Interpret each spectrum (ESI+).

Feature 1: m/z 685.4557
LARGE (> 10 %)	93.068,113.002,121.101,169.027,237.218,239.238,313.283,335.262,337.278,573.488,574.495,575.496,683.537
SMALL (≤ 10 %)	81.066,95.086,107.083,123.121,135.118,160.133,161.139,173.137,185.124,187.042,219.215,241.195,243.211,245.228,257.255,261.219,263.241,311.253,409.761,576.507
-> Ion formula probably C36H66N2O8P+. Eluted at 934 s.

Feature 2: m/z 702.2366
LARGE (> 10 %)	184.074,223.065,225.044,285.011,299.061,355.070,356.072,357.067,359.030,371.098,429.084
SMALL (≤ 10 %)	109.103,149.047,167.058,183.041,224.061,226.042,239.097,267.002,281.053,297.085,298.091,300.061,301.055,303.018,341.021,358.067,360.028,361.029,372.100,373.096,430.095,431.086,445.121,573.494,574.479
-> Reads as siloxane background ion. Eluted at 865 s.

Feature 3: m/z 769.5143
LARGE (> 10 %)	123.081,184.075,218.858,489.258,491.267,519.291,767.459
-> Ion formula probably C41H74N2O9P+. Eluted at 809 s.
Peaks: m/z 489.258 C24H42O8P+; m/z 123.081 C8H11O+

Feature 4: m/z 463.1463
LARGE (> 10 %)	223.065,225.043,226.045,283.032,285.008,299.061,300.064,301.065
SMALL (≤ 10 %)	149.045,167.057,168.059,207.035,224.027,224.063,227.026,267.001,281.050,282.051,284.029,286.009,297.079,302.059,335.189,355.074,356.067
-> Reads as siloxane background ion. Eluted at 603 s.

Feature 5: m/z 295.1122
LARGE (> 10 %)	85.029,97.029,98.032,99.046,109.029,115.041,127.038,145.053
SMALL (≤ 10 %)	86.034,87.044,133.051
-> Ion formula probably C10H19N2O8+. Eluted at 159 s.
Peaks: m/z 133.051 C5H9O4+; m/z 127.038 C6H7O3+; m/z 109.029 C6H5O2+; m/z 97.029 C5H5O2+; m/z 87.044 C4H7O2+; m/z 85.029 C4H5O2+
Structure candidates for C10H15NO8 [M+NH4]+, most likely first: 0.40 O=C1CCC(=O)N1OC1OC(CO)C(O)C(O)C1O; 0.05 N#CC(CC(=O)O)OC1OC(CO)C(O)C(O)C1O (in silico); 0.55 something else

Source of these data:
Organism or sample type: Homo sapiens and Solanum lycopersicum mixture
MS platform: maXis
Sample metadata: serum percent: 75; extract: 70/30 methanol/water, SPE Oasis HLB; material: mixture of human serum (NIST SRM 1950), human fecal extracts and tomato seedling extract
Title: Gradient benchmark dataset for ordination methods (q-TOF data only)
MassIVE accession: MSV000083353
